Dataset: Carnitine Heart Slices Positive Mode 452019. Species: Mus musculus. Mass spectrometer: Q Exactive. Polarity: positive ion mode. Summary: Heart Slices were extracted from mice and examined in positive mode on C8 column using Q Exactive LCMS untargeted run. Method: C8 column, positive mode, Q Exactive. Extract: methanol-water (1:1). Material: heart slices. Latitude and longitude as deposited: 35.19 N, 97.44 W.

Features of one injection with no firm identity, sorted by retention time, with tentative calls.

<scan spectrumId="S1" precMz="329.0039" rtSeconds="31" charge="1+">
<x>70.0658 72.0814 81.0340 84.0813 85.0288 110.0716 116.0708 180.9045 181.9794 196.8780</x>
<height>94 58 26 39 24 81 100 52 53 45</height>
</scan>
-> Fragments with one fitting formula: 116.0708 C5H10NO2+, 110.0716 C5H8N3+, 85.0288 C4H5O2+, 84.0813 C5H10N+, 81.0340 C5H5O+, 72.0814 C4H10N+, 70.0658 C4H8N+. Often a marker: 110.0716 (histidine immonium), 84.0813 (lysine or pipecolate immonium), 70.0658 (proline immonium); isomers are possible. Formula candidates: C6H11N4O8P2+, score 0.10. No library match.

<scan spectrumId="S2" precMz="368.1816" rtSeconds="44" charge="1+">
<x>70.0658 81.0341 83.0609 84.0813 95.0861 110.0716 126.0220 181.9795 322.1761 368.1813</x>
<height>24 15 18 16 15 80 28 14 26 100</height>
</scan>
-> Formula candidates: C17H26N3O6+, score 0.71. If right, neutral C17H25N3O6, [M+H]+. If C17H26N3O6+: fragment formulas: 322.1761 C16H24N3O4+, 110.0716 C5H8N3+, 95.0861 C7H11+, 84.0813 C5H10N+, 83.0609 C4H7N2+, 81.0341 C5H5O+, 70.0658 C4H8N+. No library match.

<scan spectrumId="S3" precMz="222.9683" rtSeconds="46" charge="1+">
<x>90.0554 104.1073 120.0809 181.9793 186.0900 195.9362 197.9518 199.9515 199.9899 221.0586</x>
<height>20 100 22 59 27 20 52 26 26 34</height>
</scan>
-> Formula: undetermined. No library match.

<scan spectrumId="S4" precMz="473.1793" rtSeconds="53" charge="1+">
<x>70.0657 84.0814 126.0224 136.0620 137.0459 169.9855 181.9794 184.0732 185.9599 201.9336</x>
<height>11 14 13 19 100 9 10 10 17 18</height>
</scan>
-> Fragments with one fitting formula: 84.0814 C5H10N+, 70.0657 C4H8N+. Formula: undetermined. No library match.

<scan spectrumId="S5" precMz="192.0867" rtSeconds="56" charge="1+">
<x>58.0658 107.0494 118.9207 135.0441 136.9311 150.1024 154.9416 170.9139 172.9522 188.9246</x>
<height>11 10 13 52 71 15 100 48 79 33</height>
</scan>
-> Fragments with one fitting formula: 58.0658 C3H8N+. Formula: undetermined. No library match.

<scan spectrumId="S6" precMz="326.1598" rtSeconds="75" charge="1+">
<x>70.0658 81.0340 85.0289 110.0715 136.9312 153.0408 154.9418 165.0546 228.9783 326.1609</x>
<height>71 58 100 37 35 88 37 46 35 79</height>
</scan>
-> Fragments with one fitting formula: 110.0715 C5H8N3+, 85.0289 C4H5O2+, 81.0340 C5H5O+, 70.0658 C4H8N+. Often a marker: 110.0715 (histidine immonium), 70.0658 (proline immonium); isomers are possible. Formula: undetermined. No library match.

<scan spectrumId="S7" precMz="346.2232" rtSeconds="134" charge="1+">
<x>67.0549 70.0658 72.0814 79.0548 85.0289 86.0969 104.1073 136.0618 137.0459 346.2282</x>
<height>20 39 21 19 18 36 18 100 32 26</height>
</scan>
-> Fragments with one fitting formula: 104.1073 C5H14NO+, 86.0969 C5H12N+, 85.0289 C4H5O2+, 79.0548 C6H7+, 72.0814 C4H10N+, 70.0658 C4H8N+, 67.0549 C5H7+. Often a marker: 104.1073 (choline), 70.0658 (proline immonium); isomers are possible. Formula: undetermined. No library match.

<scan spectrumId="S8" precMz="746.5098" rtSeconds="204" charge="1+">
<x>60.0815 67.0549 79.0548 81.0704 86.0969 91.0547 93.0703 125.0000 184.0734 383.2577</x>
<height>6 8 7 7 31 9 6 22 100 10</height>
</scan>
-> Best ion formula, uncertain: C41H74NNaO7P+. Likely class: Glycerophospholipids. This ion alone may not settle the call. Estimated probability 0.88.
Annotated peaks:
  93.0703: C7H9+
  91.0547: C7H7+
  86.0969: C5H12N+
  81.0704: C6H9+
  79.0548: C6H7+
  67.0549: C5H7+
  60.0815: C3H10N+
